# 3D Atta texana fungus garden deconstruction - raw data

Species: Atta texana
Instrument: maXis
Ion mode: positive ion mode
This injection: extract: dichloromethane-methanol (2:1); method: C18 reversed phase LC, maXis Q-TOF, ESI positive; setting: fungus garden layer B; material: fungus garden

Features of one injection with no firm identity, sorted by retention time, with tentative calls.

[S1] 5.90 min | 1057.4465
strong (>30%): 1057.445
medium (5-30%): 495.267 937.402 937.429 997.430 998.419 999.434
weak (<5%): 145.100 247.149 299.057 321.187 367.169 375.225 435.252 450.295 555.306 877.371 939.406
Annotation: Best ion formula, uncertain: C48H74NaO24+. This scan alone may not settle the call. (p = 0.90).
Peak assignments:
1057.445 C48H74NaO24+ (precursor)
997.430 C48H69O22+ loss of H5NaO2
367.169 C26H23O2+
299.057 C7H16NaO11+
247.149 C19H19+

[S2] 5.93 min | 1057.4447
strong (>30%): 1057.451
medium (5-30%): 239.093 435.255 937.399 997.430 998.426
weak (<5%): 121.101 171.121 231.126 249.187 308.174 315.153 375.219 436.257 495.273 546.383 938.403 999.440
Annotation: Best ion formula, uncertain: C48H74NaO24+. This scan alone may not settle the call. (p = 0.90).
Peak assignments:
1057.451 C48H74NaO24+ (precursor)
997.430 C48H69O22+ loss of H5NaO2
938.403 C42H66O23+•
937.399 C44H66NaO20+
436.257 C26H37NaO4+•
435.255 C19H40NaO9+
308.174 C19H25NaO2+•
121.101 C9H13+

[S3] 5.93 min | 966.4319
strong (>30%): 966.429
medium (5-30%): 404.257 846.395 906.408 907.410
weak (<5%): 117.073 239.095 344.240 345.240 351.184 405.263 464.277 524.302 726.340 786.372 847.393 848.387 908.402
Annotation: Precursor loses C2H4O2 to 906.408, C6H12O6 to 786.372.

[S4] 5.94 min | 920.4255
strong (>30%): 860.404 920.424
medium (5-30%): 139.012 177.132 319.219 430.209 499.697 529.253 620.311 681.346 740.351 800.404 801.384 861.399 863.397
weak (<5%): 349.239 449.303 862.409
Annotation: Precursor loses C2H4O2 to 860.404.

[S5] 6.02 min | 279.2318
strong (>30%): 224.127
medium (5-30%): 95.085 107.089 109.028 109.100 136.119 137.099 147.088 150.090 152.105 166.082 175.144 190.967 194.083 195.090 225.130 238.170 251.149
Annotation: Composition C18H31O2+; not identified further. Much of the strong signal is not assigned to this ion.

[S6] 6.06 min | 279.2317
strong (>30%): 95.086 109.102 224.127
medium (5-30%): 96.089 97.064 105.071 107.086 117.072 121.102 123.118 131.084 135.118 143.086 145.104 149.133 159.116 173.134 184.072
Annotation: Composition C18H31O2+; not identified further. This scan alone may not settle the call. (p = 0.97).
Peak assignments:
149.133 C11H17+
143.086 C11H11+
131.084 C10H11+
109.102 C8H13+
107.086 C8H11+
105.071 C8H9+
97.064 C6H9O+
95.086 C7H11+

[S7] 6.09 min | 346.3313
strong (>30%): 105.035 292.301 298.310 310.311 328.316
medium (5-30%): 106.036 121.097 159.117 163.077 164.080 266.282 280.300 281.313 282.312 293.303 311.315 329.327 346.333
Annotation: Composition C20H44NO3+; not identified further. This scan alone may not settle the call. (p = 0.96).
Peak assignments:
346.333 C20H44NO3+ (precursor)
310.311 C20H40NO+ loss of 2 H2O
298.310 C19H40NO+ loss of CH4O2
292.301 C20H38N+ loss of 3 H2O
280.300 C19H38N+ loss of CH6O3

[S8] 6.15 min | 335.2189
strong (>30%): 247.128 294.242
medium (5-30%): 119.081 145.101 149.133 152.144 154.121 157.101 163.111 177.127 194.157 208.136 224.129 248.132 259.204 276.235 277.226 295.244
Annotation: Composition C18H32NaO4+; not identified further.

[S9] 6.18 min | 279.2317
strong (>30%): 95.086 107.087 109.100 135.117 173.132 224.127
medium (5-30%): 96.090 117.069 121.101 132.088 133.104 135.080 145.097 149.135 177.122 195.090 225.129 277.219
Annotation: Composition C18H31O2+; not identified further. This scan alone may not settle the call.

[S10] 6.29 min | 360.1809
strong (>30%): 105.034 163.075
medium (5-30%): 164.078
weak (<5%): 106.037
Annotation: Tentatively Di(propylene glycol) dibenzoate, CC(COCC(C)OC(=O)c1ccccc1)OC(=O)c1ccccc1 (C20H22O5, [M+NH4]+). Likely class: Benzene and substituted derivatives. (p = 0.63).
Possible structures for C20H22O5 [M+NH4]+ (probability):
Di(propylene glycol) dibenzoate, CC(COCC(C)OC(=O)c1ccccc1)OC(=O)c1ccccc1, p=63%
2-(2-benzoyloxypropoxy)propyl benzoate, CC(COC(=O)c1ccccc1)OCC(C)OC(=O)c1ccccc1, p=14%
2-(1-benzoyloxypropan-2-yloxy)propyl benzoate, CC(COC(=O)c1ccccc1)OC(C)COC(=O)c1ccccc1, p=6%
3-(3-benzoyloxypropoxy)propyl benzoate, O=C(OCCCOCCCOC(=O)c1ccccc1)c1ccccc1, p=4%
not listed, p=13%
Peak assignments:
163.075 C10H11O2+
105.034 C7H5O+

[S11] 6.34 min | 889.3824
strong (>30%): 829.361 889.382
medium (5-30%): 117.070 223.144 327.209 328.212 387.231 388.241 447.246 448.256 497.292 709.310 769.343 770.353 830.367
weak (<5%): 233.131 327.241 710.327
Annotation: Best ion formula, uncertain: C43H62NaO18+. (p = 0.63).
Peak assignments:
889.382 C43H62NaO18+ (precursor)
829.361 C41H58NaO16+ loss of C2H4O2
770.353 C41H54O14+•
448.256 C27H37NaO4+•
233.131 C18H17+
117.070 C9H9+

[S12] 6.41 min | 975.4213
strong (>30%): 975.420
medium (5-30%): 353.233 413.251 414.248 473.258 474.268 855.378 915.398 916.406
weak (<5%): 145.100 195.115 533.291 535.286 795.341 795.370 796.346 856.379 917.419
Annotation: Precursor loses C2H4O2 to 915.398.

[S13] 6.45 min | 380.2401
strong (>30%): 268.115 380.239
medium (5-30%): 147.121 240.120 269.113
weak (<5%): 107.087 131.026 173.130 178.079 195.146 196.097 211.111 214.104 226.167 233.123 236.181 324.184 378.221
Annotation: Best ion formula, uncertain: C19H35NNaO5+. (p = 0.66).
Peak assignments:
380.239 C19H35NNaO5+ (precursor)
268.115 C11H19NNaO5+
240.120 C10H19NNaO4+
214.104 C8H17NNaO4+
196.097 C10H14NO3+

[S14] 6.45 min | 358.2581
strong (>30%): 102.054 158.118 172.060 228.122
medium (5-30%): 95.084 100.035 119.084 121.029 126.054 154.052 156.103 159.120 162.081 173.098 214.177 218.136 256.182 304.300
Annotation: Best ion formula, uncertain: C19H36NO5+. (p = 0.88).
Peak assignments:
228.122 C11H18NO4+
172.060 C7H10NO4+
158.118 C8H16NO2+
126.054 C6H8NO2+
121.029 C7H5O2+

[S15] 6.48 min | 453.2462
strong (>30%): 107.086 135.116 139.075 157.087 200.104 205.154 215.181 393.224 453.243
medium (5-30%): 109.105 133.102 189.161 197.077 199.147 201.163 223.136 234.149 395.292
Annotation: Ion C22H38NaO8+, likely [M+Na]+ of C22H38O8; structure open. This scan alone may not settle the call. (p = 0.81).
Peak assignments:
453.243 C22H38NaO8+ (precursor)
393.224 C20H34NaO6+ loss of C2H4O2
201.163 C15H21+
199.147 C15H19+
197.077 C8H14NaO4+
157.087 C8H13O3+
139.075 C8H11O2+
133.102 C10H13+
107.086 C8H11+

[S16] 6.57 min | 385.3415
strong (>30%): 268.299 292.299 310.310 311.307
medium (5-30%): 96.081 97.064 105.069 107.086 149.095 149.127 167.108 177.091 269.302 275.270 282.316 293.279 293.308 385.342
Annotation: Best ion formula, uncertain: C22H45N2O3+. This scan alone may not settle the call. (p = 0.79).
Peak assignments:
385.342 C22H45N2O3+ (precursor)
311.307 C19H39N2O+ loss of C3H6O2
310.310 C20H40NO+ loss of C2H5NO2
292.299 C20H38N+ loss of C2H7NO3
282.316 C19H40N+
275.270 C15H35N2O2+
268.299 C18H38N+
177.091 C11H13O2+
149.127 C6H17N2O2+
149.095 C10H13O+
107.086 C8H11+
97.064 C6H9O+
96.081 C6H10N+

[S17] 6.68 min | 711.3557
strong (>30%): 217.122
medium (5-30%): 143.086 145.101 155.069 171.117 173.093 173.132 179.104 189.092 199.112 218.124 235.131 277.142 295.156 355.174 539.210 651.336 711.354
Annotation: Small ions: 173.132 C13H17+, 171.117 C13H15+, 145.101 C11H13+.

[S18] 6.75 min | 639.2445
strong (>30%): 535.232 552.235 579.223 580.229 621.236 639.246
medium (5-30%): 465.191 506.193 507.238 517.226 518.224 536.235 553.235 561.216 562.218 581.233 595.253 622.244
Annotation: Ion C35H35N4O8+, likely [M+H]+ of C35H34N4O8; structure open. Likely class: Tetrapyrroles and derivatives. (p = 0.94).
Peak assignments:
639.246 C35H35N4O8+ (precursor)
622.244 C35H34N4O7+•
621.236 C35H33N4O7+ loss of H2O
595.253 C34H35N4O6+ loss of CO2
580.229 C33H32N4O6+•
579.223 C33H31N4O6+ loss of C2H4O2
562.218 C30H32N3O8+ loss of C5H3N
553.235 C33H33N2O6+ loss of C2H2N2O2
517.226 C34H31NO4+•

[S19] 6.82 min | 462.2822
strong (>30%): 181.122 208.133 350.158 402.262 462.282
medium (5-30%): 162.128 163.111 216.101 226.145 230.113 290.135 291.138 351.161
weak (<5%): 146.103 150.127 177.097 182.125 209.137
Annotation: Best ion formula, uncertain: C24H41NNaO6+. (p = 0.62).
Peak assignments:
462.282 C24H41NNaO6+ (precursor)
402.262 C22H37NNaO4+ loss of C2H4O2
350.158 C16H25NNaO6+
290.135 C14H21NNaO4+
216.101 C13H14NO2+
208.133 C12H18NO2+
181.122 C11H17O2+
163.111 C11H15O+
162.128 C11H16N+
150.127 C10H16N+

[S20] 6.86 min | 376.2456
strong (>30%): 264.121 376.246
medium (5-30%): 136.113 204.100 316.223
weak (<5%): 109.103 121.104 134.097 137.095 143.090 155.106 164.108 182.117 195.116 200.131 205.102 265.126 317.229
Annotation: Best ion formula, uncertain: C20H35NNaO4+. (p = 0.80).
Peak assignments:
376.246 C20H35NNaO4+ (precursor)
316.223 C18H31NNaO2+ loss of C2H4O2
264.121 C12H19NNaO4+
204.100 C10H15NNaO2+
182.117 C10H16NO2+
155.106 C9H15O2+
137.095 C9H13O+
136.113 C9H14N+

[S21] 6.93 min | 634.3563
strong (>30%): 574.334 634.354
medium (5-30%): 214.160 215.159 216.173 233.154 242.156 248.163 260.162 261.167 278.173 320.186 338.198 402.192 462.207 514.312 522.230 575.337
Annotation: Best ion formula, uncertain: C30H48N7O8+. The call may need more than this one scan. (p = 0.56).
Peak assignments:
634.354 C30H48N7O8+ (precursor)
574.334 C28H44N7O6+ loss of C2H4O2
522.230 C22H32N7O8+
462.207 C20H28N7O6+
402.192 C22H28NO6+
278.173 C12H20N7O+
260.162 C12H18N7+
248.163 C15H22NO2+
233.154 C15H21O2+

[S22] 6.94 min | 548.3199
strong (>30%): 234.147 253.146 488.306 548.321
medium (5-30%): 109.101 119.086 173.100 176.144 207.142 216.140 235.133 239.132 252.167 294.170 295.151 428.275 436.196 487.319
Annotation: Ion C28H47NNaO8+, likely [M+Na]+ of C28H47NO8; structure open. This scan alone may not settle the call. (p = 0.87).
Peak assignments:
548.321 C28H47NNaO8+ (precursor)
436.196 C20H31NNaO8+
295.151 C14H24NaO5+
294.170 C16H24NO4+
253.146 C17H19NO+•
235.133 C14H19O3+
234.147 C12H21NNaO2+
176.144 C12H18N+
109.101 C8H13+

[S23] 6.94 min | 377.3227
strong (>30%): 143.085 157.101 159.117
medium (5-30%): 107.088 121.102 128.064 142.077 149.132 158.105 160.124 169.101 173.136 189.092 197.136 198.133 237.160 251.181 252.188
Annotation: Small ions: 169.101 C13H13+, 159.117 C12H15+, 157.101 C12H13+, 149.132 C11H17+, 143.085 C11H11+, 121.102 C9H13+.

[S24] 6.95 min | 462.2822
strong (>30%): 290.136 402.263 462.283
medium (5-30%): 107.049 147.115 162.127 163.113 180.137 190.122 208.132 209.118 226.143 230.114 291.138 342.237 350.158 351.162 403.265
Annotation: Ion C24H41NNaO6+, likely [M+Na]+ of C24H41NO6; structure open. (p = 0.80).
Peak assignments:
462.283 C24H41NNaO6+ (precursor)
350.158 C16H25NNaO6+
290.136 C14H21NNaO4+
226.143 C12H20NO3+
209.118 C12H17O3+
208.132 C12H18NO2+
190.122 C12H16NO+
180.137 C11H18NO+
162.127 C11H16N+
107.049 C7H7O+

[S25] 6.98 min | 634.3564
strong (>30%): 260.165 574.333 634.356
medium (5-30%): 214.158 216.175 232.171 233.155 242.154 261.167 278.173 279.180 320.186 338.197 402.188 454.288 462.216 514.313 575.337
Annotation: Best ion formula, uncertain: C32H53NNaO10+. (p = 0.56).
Peak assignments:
634.356 C32H53NNaO10+ (precursor)
574.333 C30H49NNaO8+ loss of C2H4O2
514.313 C28H45NNaO6+
402.188 C20H29NNaO6+
338.197 C18H28NO5+
320.186 C18H26NO4+
279.180 C13H27O6+
278.173 C14H25NNaO3+
260.165 C16H22NO2+
242.154 C16H20NO+
216.175 C15H22N+
214.158 C15H20N+
